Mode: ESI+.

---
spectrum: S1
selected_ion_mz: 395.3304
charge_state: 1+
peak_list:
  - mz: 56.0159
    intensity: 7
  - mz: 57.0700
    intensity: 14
    annotation: "C4H9+"
  - mz: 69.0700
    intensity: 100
    annotation: "C5H9+"
  - mz: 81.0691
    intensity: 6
    annotation: "C6H9+"
  - mz: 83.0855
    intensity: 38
    annotation: "C6H11+"
  - mz: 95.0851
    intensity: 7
    annotation: "C7H11+"
  - mz: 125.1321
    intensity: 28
    annotation: "C9H17+"
  - mz: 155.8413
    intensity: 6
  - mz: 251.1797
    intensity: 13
    annotation: "C19H23+ (loss of C9H20O)"
  - mz: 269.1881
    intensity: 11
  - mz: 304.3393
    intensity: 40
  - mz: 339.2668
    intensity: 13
    annotation: "C24H35O+ (loss of C4H8)"
  - mz: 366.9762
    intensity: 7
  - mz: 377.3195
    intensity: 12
    annotation: "C28H41+ (loss of H2O)"
  - mz: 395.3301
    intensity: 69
    annotation: "precursor"
Interpretation: C28H43O+; most likely C28H42O as [M+H]+. No structure assigned. Class: Steroids and steroid derivatives. Elutes at 446 s.
Structure candidates, most likely first: CC(C)C(C)C=CC(C)C1CC=C2C3=C(CCC21C)C1(C)CCC(O)CC1=CC3 as [M+H]+ (33%); Cerevisterol, CC(C)C(C)C=CC(C)C1CCC2C3=CC(O)C4(O)CC(O)CCC4(C)C3CCC21C as [M+H-2H2O]+ (14%); not listed (53%)

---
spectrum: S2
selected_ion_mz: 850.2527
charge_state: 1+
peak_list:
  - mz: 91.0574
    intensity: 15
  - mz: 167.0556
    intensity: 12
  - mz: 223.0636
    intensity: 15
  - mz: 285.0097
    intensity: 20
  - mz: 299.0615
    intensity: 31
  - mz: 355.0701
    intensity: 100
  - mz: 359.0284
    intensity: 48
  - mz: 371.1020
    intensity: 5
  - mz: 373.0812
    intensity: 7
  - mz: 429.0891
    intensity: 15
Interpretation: Reads as siloxane background ion. Elutes at 444 s.

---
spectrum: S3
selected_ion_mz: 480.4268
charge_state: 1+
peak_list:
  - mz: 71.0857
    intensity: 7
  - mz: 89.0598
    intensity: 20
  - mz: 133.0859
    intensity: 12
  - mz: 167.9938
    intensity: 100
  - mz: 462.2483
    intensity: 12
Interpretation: Ion formula probably C26H58NO6+. Elutes at 440 s.

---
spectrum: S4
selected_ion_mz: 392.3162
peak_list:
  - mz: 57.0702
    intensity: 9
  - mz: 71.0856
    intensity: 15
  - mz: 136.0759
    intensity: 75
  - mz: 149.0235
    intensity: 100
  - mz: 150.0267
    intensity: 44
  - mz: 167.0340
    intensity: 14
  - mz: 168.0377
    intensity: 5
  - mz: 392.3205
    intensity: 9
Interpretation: Low-mass fragments fit 136.0759 C8H10NO+, 71.0856 C5H11+, 57.0702 C4H9+. Commonly read as 136.0759 (tyrosine immonium), though other structures fit. Elutes at 442 s.

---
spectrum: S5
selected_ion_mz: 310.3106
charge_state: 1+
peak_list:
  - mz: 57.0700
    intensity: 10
    annotation: "C4H9+"
  - mz: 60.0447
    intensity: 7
    annotation: "C2H6NO+"
  - mz: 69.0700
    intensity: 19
    annotation: "C5H9+"
  - mz: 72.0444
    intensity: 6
    annotation: "C3H6NO+"
  - mz: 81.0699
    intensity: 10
    annotation: "C6H9+"
  - mz: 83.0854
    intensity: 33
    annotation: "C6H11+"
  - mz: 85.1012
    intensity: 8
    annotation: "C6H13+"
  - mz: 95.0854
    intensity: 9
    annotation: "C7H11+"
  - mz: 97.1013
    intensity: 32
    annotation: "C7H13+"
  - mz: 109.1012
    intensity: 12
    annotation: "C8H13+"
  - mz: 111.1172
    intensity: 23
    annotation: "C8H15+ (loss of C12H25NO)"
  - mz: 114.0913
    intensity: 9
    annotation: "C6H12NO+ (loss of C14H28)"
  - mz: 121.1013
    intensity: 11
    annotation: "C9H13+ (loss of C11H27NO)"
  - mz: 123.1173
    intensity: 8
    annotation: "C9H15+ (loss of C11H25NO)"
  - mz: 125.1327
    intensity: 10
    annotation: "C9H17+ (loss of C11H23NO)"
  - mz: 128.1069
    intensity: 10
    annotation: "C7H14NO+ (loss of C13H26)"
  - mz: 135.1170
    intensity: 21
    annotation: "C10H15+ (loss of C10H25NO)"
  - mz: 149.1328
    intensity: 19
    annotation: "C11H17+ (loss of C9H23NO)"
  - mz: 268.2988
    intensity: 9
    annotation: "C18H38N+ (loss of C2H2O)"
  - mz: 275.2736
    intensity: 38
    annotation: "C20H35+ (loss of H2O + NH3)"
  - mz: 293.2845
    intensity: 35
    annotation: "C20H37O+ (loss of NH3)"
  - mz: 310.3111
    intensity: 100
    annotation: "precursor"
Interpretation: C20H40NO+; most likely C20H39NO as [M+H]+. No structure assigned. Elutes at 440 s.

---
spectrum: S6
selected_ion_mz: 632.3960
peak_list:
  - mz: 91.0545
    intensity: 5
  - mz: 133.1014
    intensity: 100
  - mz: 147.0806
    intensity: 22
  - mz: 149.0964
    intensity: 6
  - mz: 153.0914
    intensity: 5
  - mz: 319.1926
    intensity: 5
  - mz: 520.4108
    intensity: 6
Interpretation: Low-mass fragments fit 149.0964 C10H13O+, 133.1014 C10H13+. Candidate ion formulas, none certain: C39H54NO6+, score 0.47; C36H58NO6S+, score 0.09. Elutes at 441 s.

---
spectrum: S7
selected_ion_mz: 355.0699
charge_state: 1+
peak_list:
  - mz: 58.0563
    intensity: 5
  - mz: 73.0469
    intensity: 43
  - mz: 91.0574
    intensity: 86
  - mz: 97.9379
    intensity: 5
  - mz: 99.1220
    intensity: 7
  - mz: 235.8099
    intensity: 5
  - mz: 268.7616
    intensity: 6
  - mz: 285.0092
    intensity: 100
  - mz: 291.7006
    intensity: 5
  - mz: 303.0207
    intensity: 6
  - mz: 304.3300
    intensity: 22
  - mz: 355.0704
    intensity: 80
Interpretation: Reads as siloxane background ion. Elutes at 445 s.

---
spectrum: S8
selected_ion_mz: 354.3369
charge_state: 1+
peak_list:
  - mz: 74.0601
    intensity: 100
    annotation: "C3H8NO+"
  - mz: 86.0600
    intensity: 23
    annotation: "C4H8NO+"
  - mz: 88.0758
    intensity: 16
    annotation: "C4H10NO+"
  - mz: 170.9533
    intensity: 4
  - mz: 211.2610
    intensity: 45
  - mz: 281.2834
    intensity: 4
    annotation: "C19H37O+ (loss of C3H7NO)"
  - mz: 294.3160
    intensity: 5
    annotation: "C20H40N+ (loss of C2H4O2)"
  - mz: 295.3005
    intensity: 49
    annotation: "C20H39O+ (loss of C2H5NO)"
  - mz: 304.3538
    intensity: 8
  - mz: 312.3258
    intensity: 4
    annotation: "C20H42NO+ (loss of C2H2O)"
  - mz: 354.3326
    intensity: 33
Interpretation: C22H44NO2+; most likely C22H43NO2 as [M+H]+. No structure assigned. Elutes at 439 s.

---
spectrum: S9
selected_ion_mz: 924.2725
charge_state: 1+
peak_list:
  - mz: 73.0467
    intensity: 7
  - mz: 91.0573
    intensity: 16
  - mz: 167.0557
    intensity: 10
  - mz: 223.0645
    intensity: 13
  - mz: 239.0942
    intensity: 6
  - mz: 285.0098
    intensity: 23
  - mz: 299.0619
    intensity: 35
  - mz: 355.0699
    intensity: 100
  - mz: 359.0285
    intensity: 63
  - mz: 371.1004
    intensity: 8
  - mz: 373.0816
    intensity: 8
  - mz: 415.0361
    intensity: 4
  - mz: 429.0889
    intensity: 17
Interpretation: Reads as siloxane background ion. Elutes at 446 s.

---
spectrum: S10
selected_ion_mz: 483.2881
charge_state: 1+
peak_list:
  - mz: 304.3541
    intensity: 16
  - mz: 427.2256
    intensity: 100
    annotation: "C24H36KO4+ (loss of C4H8)"
  - mz: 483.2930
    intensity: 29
    annotation: "precursor"
Interpretation: C28H44KO4+; most likely C28H44O4 as [M+K]+. No structure assigned. This ion alone may not settle the call. Elutes at 443 s.

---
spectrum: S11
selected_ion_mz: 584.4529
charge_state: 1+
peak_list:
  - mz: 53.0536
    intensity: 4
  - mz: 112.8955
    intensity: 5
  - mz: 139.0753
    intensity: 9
    annotation: "C8H11O2+"
  - mz: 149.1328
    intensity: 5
    annotation: "C11H17+"
  - mz: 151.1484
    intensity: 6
    annotation: "C11H19+"
  - mz: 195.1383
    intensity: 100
    annotation: "C12H19O2+"
  - mz: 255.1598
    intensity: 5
    annotation: "C14H23O4+"
  - mz: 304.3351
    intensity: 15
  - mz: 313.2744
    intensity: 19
    annotation: "C19H37O3+"
  - mz: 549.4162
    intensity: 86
    annotation: "C33H57O6+ (loss of H2O + NH3)"
Interpretation: C33H62NO7+; most likely C33H58O7 as [M+NH4]+. No structure assigned. Elutes at 443 s.

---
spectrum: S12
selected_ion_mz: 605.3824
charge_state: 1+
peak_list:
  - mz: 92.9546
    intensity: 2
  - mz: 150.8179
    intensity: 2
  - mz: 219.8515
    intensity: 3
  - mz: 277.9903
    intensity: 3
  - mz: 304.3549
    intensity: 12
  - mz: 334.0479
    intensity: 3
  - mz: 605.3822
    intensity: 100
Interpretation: Ion formula probably C33H58KO7+. This ion alone may not settle the call. Elutes at 443 s.

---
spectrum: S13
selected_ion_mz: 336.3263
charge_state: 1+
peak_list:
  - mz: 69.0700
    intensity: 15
    annotation: "C5H9+"
  - mz: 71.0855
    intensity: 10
    annotation: "C5H11+"
  - mz: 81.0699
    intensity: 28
    annotation: "C6H9+"
  - mz: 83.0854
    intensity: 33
    annotation: "C6H11+"
  - mz: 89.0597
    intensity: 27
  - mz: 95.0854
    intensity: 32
    annotation: "C7H11+"
  - mz: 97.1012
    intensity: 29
    annotation: "C7H13+"
  - mz: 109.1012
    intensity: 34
    annotation: "C8H13+"
  - mz: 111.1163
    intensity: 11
    annotation: "C8H15+"
  - mz: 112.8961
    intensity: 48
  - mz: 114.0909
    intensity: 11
    annotation: "C6H12NO+"
  - mz: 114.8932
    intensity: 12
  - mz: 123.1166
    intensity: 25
    annotation: "C9H15+"
  - mz: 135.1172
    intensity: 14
    annotation: "C10H15+"
  - mz: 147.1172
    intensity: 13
    annotation: "C11H15+ (loss of C11H27NO)"
  - mz: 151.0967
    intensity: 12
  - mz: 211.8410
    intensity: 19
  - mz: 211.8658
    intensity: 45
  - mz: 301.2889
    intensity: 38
    annotation: "C22H37+ (loss of H2O + NH3)"
  - mz: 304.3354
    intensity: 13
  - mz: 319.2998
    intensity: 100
    annotation: "C22H39O+ (loss of NH3)"
  - mz: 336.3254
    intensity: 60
    annotation: "precursor"
Interpretation: A weak lead: FA 22:2 amide, C22H41NO, [M+H]+. Elutes at 442 s.

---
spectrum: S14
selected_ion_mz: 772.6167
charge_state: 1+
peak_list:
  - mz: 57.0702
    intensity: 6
    annotation: "C4H9+"
  - mz: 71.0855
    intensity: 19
    annotation: "C5H11+"
  - mz: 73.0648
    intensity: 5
    annotation: "C4H9O+"
  - mz: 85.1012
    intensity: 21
    annotation: "C6H13+"
  - mz: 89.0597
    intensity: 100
    annotation: "C4H9O2+"
  - mz: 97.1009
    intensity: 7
    annotation: "C7H13+"
  - mz: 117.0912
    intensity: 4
    annotation: "C6H13O2+"
  - mz: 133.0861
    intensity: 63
    annotation: "C6H13O3+"
  - mz: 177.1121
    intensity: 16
    annotation: "C8H17O4+"
  - mz: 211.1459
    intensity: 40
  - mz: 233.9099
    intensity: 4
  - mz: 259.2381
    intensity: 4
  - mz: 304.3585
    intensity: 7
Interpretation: Tentatively CCCCCCCCCCCCCCCCCCOCCOCCOCCOCCOCCOCCOCCOCCOCCOCCOCCO or a related isomer (C40H82O12, [M+NH4]+). Class: Organooxygen compounds. Elutes at 440 s.
Structure candidates for C40H82O12 [M+NH4]+, most likely first: CCCCCCCCCCCCCCCCCCOCCOCCOCCOCCOCCOCCOCCOCCOCCOCCOCCO (56%); not listed (44%)

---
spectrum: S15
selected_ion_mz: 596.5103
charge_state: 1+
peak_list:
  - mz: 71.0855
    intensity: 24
    annotation: "C5H11+"
  - mz: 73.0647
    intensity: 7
    annotation: "C4H9O+"
  - mz: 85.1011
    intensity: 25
    annotation: "C6H13+"
  - mz: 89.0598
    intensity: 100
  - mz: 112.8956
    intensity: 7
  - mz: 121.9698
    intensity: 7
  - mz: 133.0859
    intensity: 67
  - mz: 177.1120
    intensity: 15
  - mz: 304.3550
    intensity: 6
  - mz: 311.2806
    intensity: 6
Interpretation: C32H70NO8+; most likely C32H66O8 as [M+NH4]+. No structure assigned. Class: Organooxygen compounds. Elutes at 445 s.
Structure candidates for C32H66O8 [M+NH4]+, most likely first: CCCCCCCCCCCCCCCCCCOCCOCCOCCOCCOCCOCCOCCO (49%); not listed (51%)

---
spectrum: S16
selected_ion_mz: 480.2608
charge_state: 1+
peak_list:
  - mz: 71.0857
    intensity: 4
    annotation: "C5H11+"
  - mz: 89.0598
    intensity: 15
    annotation: "C4H9O2+"
  - mz: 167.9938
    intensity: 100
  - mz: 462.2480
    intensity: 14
    annotation: "C25H36NO7+ (loss of H2O)"
Interpretation: Ion formula probably C25H38NO8+. This spectrum alone may not be enough to confirm it. Elutes at 441 s.

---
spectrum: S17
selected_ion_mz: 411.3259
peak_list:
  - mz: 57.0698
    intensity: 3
    annotation: "C4H9+"
  - mz: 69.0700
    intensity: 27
    annotation: "C5H9+"
  - mz: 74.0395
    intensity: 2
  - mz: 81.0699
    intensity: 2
    annotation: "C6H9+"
  - mz: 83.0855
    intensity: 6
    annotation: "C6H11+"
  - mz: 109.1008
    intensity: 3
    annotation: "C8H13+"
  - mz: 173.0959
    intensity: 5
    annotation: "C12H13O+"
  - mz: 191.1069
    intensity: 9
    annotation: "C12H15O2+"
  - mz: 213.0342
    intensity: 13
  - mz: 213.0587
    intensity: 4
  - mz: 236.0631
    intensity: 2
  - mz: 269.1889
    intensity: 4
    annotation: "C19H25O+ (loss of C9H18O)"
  - mz: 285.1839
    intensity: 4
    annotation: "C19H25O2+ (loss of C9H18)"
  - mz: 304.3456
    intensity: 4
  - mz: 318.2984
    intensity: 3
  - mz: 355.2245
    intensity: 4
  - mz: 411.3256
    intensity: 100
    annotation: "precursor"
Interpretation: Ion formula probably C28H43O2+. Elutes at 443 s.
Structure candidates for C28H44O3 [M+H-H2O]+, most likely first: C=C(CCC(C)C1CCC2C3C(=O)C=C4CC(O)CCC4(CO)C3CCC12C)C(C)C (11%); not listed (89%)

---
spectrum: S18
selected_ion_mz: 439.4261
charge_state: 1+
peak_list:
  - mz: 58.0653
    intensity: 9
    annotation: "C3H8N+"
  - mz: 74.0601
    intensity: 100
    annotation: "C3H8NO+"
  - mz: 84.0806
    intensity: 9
    annotation: "C5H10N+"
  - mz: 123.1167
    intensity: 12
    annotation: "C9H15+"
  - mz: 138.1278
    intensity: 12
    annotation: "C9H16N+"
  - mz: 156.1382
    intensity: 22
    annotation: "C9H18NO+"
  - mz: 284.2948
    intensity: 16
    annotation: "C18H38NO+ (loss of C9H17NO)"
  - mz: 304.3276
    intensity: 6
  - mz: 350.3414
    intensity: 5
    annotation: "C23H44NO+ (loss of C4H11NO)"
  - mz: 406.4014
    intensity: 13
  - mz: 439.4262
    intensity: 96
    annotation: "precursor"
Interpretation: Tentatively CCCCCCCCCCCCCCCCCC(=O)NC1CC(C)(C)N(O)C(C)(C)C1 or a related isomer (C27H54N2O2, [M+H]+). Elutes at 445 s.
Structure candidates for C27H54N2O2 [M+H]+, most likely first: CCCCCCCCCCCCCCCCCC(=O)NC1CC(C)(C)N(O)C(C)(C)C1 (41%); not listed (59%)

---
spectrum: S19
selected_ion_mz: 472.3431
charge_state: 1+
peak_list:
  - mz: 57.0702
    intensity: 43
    annotation: "C4H9+"
  - mz: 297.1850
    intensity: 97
    annotation: "C20H25O2+ (loss of C9H21NO2)"
  - mz: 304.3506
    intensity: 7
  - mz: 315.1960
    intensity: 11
    annotation: "C20H27O3+ (loss of C9H19NO)"
  - mz: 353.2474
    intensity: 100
    annotation: "C24H33O2+ (loss of C5H13NO2)"
  - mz: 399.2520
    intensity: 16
    annotation: "C25H35O4+ (loss of C4H11N)"
Interpretation: C29H46NO4+; most likely C29H42O4 as [M+NH4]+. No structure assigned. Elutes at 440 s.

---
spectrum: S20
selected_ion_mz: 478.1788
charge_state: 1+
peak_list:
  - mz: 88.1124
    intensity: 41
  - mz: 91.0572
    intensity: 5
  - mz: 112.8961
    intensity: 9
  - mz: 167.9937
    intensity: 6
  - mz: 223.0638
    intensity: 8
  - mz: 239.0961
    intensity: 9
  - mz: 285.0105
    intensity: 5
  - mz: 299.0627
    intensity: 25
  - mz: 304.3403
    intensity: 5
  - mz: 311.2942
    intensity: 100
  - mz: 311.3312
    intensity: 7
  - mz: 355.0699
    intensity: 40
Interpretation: Likely nickel adduct ion: NiC16H38NO11+. Elutes at 442 s.

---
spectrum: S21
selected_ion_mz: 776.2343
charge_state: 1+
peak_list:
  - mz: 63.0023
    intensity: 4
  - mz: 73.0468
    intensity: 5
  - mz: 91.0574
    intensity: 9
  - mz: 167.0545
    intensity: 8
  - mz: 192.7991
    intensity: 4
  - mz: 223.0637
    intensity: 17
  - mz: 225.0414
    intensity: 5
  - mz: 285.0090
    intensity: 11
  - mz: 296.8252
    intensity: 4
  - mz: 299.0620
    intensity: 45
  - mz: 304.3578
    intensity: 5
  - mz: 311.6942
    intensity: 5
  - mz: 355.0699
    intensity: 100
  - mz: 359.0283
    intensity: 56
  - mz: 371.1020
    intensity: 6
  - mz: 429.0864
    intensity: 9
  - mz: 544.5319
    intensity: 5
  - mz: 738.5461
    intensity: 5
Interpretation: Reads as siloxane background ion. Elutes at 439 s.

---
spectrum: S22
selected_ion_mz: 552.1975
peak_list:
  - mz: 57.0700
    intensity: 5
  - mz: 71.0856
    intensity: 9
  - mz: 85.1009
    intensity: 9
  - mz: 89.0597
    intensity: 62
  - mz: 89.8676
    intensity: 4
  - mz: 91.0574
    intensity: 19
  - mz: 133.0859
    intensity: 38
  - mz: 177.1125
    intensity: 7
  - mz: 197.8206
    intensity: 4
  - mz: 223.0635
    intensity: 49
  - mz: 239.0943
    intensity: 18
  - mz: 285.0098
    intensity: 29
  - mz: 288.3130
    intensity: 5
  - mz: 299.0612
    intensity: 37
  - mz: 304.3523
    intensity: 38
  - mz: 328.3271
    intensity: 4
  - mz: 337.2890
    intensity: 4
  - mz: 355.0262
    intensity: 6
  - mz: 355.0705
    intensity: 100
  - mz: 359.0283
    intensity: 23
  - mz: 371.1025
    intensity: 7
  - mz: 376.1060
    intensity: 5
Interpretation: Reads as siloxane background ion. Elutes at 446 s.

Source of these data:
Organism: Komagataella phaffii
Acquired on: Q Exactive HF
Preparation in this study: Yeast lipid extract; 2D LC with HILIC (BEH Amide) void volume passed to RP (HSS T3) column; Q Exactive HF, data-dependent MS/MS, positive mode.
Method: 2D HILIC-RP LC-MS/MS, positive mode, Q Exactive HF, data-dependent
Material: yeast cells lipid extract
Title: Komagataella phaffii lipids 2D RP HILIC
